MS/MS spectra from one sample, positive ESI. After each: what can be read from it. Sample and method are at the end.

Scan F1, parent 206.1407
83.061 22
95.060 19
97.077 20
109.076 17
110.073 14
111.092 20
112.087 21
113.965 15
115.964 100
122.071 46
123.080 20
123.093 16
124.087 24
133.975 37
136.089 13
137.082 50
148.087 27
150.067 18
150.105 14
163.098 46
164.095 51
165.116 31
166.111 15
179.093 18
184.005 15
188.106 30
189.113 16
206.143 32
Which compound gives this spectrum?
Ion formula probably C10H16N5+. Retention 355 s.

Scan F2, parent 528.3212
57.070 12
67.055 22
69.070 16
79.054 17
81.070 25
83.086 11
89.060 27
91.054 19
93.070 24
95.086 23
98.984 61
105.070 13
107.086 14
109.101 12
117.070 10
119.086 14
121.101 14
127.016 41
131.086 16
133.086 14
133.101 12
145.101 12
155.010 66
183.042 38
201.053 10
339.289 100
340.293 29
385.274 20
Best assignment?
Low-mass fragments fit 145.101 C11H13+, 133.101 C10H13+, 131.086 C10H11+, 121.101 C9H13+, 119.086 C9H11+, 117.070 C9H9+, 109.101 C8H13+, 107.086 C8H11+, 105.070 C8H9+, 95.086 C7H11+, 93.070 C7H9+, 91.054 C7H7+, 89.060 C4H9O2+, 83.086 C6H11+, 81.070 C6H9+, 79.054 C6H7+, 69.070 C5H9+, 67.055 C5H7+, 57.070 C4H9+. Retention 339 s.

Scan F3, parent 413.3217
60.081 6
67.055 3 C5H7+
69.070 6 C5H9+
72.045 10
78.037 7
81.070 7 C6H9+
83.086 7 C6H11+
85.029 58 C4H5O2+
95.085 9 C7H11+
97.102 5 C7H13+
102.037 13
107.087 4
109.101 6 C8H13+
114.039 4
119.086 60 C9H11+
121.103 5
123.118 3
131.064 11
132.048 9
135.082 5
135.119 4
145.052 3
149.074 44
265.257 5
294.278 9
336.290 25
337.293 8
413.323 100 C22H46NaO5+ (precursor)
Which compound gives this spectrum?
Ion formula probably C22H46NaO5+. This ion alone may not settle the call. Retention 348 s.

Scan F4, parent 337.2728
55.055 26 C4H7+
57.034 27 C3H5O+
57.070 13 C4H9+
67.055 56 C5H7+
69.070 51 C5H9+
71.086 9 C5H11+
79.054 13 C6H7+
81.070 76 C6H9+
83.086 38 C6H11+
85.076 16
91.055 10 C7H7+
93.070 22 C7H9+
95.086 71 C7H11+
97.065 7 C6H9O+
97.101 24 C7H13+
105.070 9 C8H9+
107.086 16 C8H11+
109.101 39 C8H13+
119.086 10 C9H11+
121.103 16
123.117 17 C9H15+
133.101 13 C10H13+
135.117 10 C10H15+
137.133 6 C10H17+
147.118 7 C11H15+ loss of C10H22O3
161.135 8
163.149 7 C12H19+ loss of C9H18O3
337.274 100 C21H37O3+ (precursor)
What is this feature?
Probably MG 18:2, C21H38O4, as [M+H-H2O]+. Retention 349 s.

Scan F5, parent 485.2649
55.055 5 C4H7+
57.034 4 C3H5O+
67.055 13 C5H7+
69.070 10 C5H9+
79.054 5 C6H7+
81.070 17 C6H9+
83.086 7 C6H11+
91.054 4
93.070 6 C7H9+
95.086 15 C7H11+
97.101 4 C7H13+
98.984 7
105.070 4 C8H9+
107.086 4 C8H11+
109.101 7 C8H13+
119.086 5 C9H11+
121.101 4 C9H13+
127.016 7
133.102 6 C10H13+
148.998 100 C2H7NaO4P+
155.010 7
183.042 7
269.226 3
337.273 19
338.276 6
359.256 4
361.274 4
485.264 33 C23H43NaO7P+ (precursor)
Annotation?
[M+Na]+ of C23H43O7P; a weak lead is CCCCCC=CCC=CCCCCCCCC(=O)OCC(O)COP(=O)(O)OCC or something close to it. Retention 351 s.
Candidates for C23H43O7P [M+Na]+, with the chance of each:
  CCCCCC=CCC=CCCCCCCCC(=O)OCC(O)COP(=O)(O)OCC: 0.38
  CCCCCC=CCC=CCCCCCCCC(=O)OCC(O)COP(=O)(OC)OC (in silico): 0.08
  not listed: 0.54

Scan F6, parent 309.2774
55.055 28 C4H7+
57.070 40 C4H9+
67.055 40 C5H7+
69.070 75 C5H9+
71.086 27 C5H11+
81.070 79 C6H9+
83.086 67 C6H11+
93.070 24 C7H9+
95.086 83 C7H11+
97.101 62 C7H13+
107.086 27 C8H11+
109.101 48 C8H13+
111.117 23 C8H15+ loss of C12H22O2
119.086 22 C9H11+ loss of C11H26O2
121.103 37
123.117 29 C9H15+ loss of C11H22O2
133.103 29
135.117 32 C10H15+ loss of C10H22O2
147.117 20 C11H15+ loss of C9H22O2
149.133 21 C11H17+ loss of C9H20O2
161.133 17 C12H17+ loss of C8H20O2
163.148 17 C12H19+ loss of C8H18O2
166.159 100
180.178 18
224.165 75
225.172 16
245.226 48 C18H29+ loss of C2H8O2
263.236 36 C18H31O+ loss of C2H6O
What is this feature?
The ion is C20H37O2+. Class: Fatty Acyls. Retention 343 s.

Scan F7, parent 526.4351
57.070 20 C4H9+
67.055 8 C5H7+
69.070 7 C5H9+
71.086 20 C5H11+
81.070 11 C6H9+
83.086 8 C6H11+
85.101 14 C6H13+
88.039 11
89.060 100
93.070 7 C7H9+
95.086 11 C7H11+
97.101 7 C7H13+
98.984 17
104.107 24
105.110 6
106.050 6
121.101 6 C9H13+
127.016 10
133.086 58
155.010 24
177.112 16
183.042 10
184.074 26 C9H12O4+•
185.077 9
327.201 17 C14H31O8+ loss of C13H29N
339.289 58
341.305 15
385.274 13
Best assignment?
Ion formula probably C27H60NO8+. Retention 338 s.

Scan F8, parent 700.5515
57.070 22 C4H9+
69.071 4
71.086 22 C5H11+
73.065 8 C4H9O+
83.086 5 C6H11+
85.101 20 C6H13+
87.045 9 C4H7O2+
89.060 100 C4H9O2+
90.064 5
97.101 7 C7H13+
99.118 3
107.071 3
111.117 5 C8H15+
117.091 8 C6H13O2+
131.072 3
133.086 47 C6H13O3+
134.091 4
177.112 15 C8H17O4+
221.142 3
313.314 4
447.355 5
What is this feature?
[M+NH4]+ of C36H74O11; a weak lead is CCCCCCCCCCCCCCCCOCCOCCOCCOCCOCCOCCOCCOCCOCCOCCO or something close to it. Class: Organooxygen compounds. Retention 359 s.
Candidates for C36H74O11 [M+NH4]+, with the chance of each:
  CCCCCCCCCCCCCCCCOCCOCCOCCOCCOCCOCCOCCOCCOCCOCCO: 0.51
  not listed: 0.49

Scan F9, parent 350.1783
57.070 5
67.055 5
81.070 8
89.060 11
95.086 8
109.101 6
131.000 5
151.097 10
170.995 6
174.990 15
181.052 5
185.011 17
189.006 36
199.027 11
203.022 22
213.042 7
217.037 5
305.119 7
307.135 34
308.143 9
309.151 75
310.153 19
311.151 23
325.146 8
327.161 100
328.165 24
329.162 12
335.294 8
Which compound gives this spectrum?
Low-mass fragments fit 109.101 C8H13+, 95.086 C7H11+, 89.060 C4H9O2+, 81.070 C6H9+, 67.055 C5H7+. Retention 341 s.

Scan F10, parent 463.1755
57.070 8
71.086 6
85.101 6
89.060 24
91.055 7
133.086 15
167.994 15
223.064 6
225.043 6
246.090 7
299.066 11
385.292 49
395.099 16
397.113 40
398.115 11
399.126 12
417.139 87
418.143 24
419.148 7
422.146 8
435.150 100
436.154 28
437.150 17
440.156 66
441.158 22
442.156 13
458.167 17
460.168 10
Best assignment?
Low-mass fragments fit 91.055 C7H7+, 89.060 C4H9O2+, 85.101 C6H13+, 71.086 C5H11+, 57.070 C4H9+. Retention 338 s.

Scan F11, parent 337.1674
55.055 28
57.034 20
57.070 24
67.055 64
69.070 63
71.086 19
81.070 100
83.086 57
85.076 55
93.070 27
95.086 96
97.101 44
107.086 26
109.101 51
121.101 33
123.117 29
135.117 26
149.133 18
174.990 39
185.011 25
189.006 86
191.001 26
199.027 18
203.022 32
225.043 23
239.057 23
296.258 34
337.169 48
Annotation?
Low-mass fragments fit 149.133 C11H17+, 135.117 C10H15+, 123.117 C9H15+, 121.101 C9H13+, 109.101 C8H13+, 107.086 C8H11+, 97.101 C7H13+, 95.086 C7H11+, 93.070 C7H9+, 85.076 C4H9N2+, 83.086 C6H11+, 81.070 C6H9+, 71.086 C5H11+, 69.070 C5H9+, 67.055 C5H7+, 57.070 C4H9+, 57.034 C3H5O+, 55.055 C4H7+. Retention 344 s.

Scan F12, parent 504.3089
67.055 25 C5H7+
69.071 17 C5H9+
79.054 20 C6H7+
81.070 32 C6H9+
91.054 22 C7H7+
93.070 25 C7H9+
95.086 38 C7H11+
98.984 60 H4O4P+
105.071 19 C8H9+
107.087 19 C8H11+
109.103 16
119.086 34 C9H11+
121.101 22 C9H13+
127.016 47 C2H8O4P+
129.057 15
133.103 19
147.119 15
155.011 79 C3H8O5P+
183.042 100 C5H12O5P+
201.056 23 C12H9O3+
203.180 21 C15H23+
269.227 35 C20H29+
287.237 22 C20H31O+
337.273 63 C21H37O3+ loss of C4H10NO4P
361.275 42 C23H37O3+ loss of C2H10NO4P
362.284 15 C19H41NO3P+ loss of C6H6O4
417.142 29
435.157 19
Identity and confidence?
Likely formula C25H43O7P ([M+NH4]+, ion C25H47NO7P+). Retention 350 s.
Candidates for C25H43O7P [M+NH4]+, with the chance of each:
  CCCCCC=CCC=CCC=CCC=CCCCC(=O)OCC(O)COP(=O)(O)OCC (in silico): 0.17
  CCCCCC=CCC=CCC=CCC=CCCCC(=O)OC(CO)COP(=O)(O)OCC (in silico): 0.04
  not listed: 0.79

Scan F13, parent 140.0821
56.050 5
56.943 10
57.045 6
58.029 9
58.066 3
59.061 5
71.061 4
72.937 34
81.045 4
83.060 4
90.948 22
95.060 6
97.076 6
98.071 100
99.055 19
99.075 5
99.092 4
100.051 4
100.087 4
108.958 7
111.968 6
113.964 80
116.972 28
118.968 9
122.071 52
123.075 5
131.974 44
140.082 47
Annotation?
Likely formula C6H9N3O ([M+H]+, ion C6H10N3O+). Retention 341 s.

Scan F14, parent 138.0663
56.050 34 C3H6N+ loss of C3H2N2O
57.935 6
58.029 9 C2H4NO+ loss of C4H4N2
58.066 5
68.050 6 C4H6N+ loss of C2H2N2O
69.045 13 C3H5N2+ loss of C3H3NO
70.065 9 C4H8N+ loss of C2N2O
71.061 5 C3H7N2+ loss of C3HNO
81.045 10 C4H5N2+ loss of C2H3NO
83.061 8 C4H7N2+ loss of C2HNO
94.065 5
95.060 17 C5H7N2+ loss of HNCO
96.056 26 C4H6N3+ loss of C2H2O
96.081 9
97.040 6 C4H5N2O+ loss of C2H3N
97.064 9
97.076 35
98.048 5
98.071 100
99.055 15 C4H7N2O+ loss of C2HN
110.071 7 C5H8N3+ loss of CO
111.055 26 C5H7N2O+ loss of HCN
111.092 7
113.964 5
116.972 50
121.076 14
122.071 64
138.067 20 C6H8N3O+ (precursor)
What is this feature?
Ion formula probably C6H8N3O+. Retention 358 s.

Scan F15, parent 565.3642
57.071 1 C4H9+
85.076 3 C4H9N2+
89.061 1
104.108 1 C5H14NO+
133.088 1
226.943 1
281.295 4 C18H37N2+
282.250 1
282.278 14 C18H36NO+
283.282 3
299.305 3 C18H39N2O+
301.118 2
309.326 4 C20H41N2+
310.309 14 C20H40NO+
311.313 3
327.337 2 C20H43N2O+
435.301 6
436.305 3
463.305 1
491.293 2 C25H44N2NaO4S+ loss of C4H10O
492.305 1
547.354 2 C29H52N2NaO4S+ loss of H2O
548.368 1
565.365 100 C29H54N2NaO5S+ (precursor)
What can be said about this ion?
Likely formula C29H54N2O5S ([M+Na]+, ion C29H54N2NaO5S+). This ion alone may not settle the call. Retention 348 s.

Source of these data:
Organism or sample type: Mus musculus
Acquired on: Q-Exactive
Study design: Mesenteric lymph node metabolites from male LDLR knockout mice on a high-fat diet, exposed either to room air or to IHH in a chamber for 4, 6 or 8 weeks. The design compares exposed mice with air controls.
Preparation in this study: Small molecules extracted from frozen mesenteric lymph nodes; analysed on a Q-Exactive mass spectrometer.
Medium: high-fat diet
Material: mesenteric lymph node
Genotype: LDLR knockout
Project: Mouse Mesenteric Lymph Node Metabolites
Tags: Mouse, Lymph Node
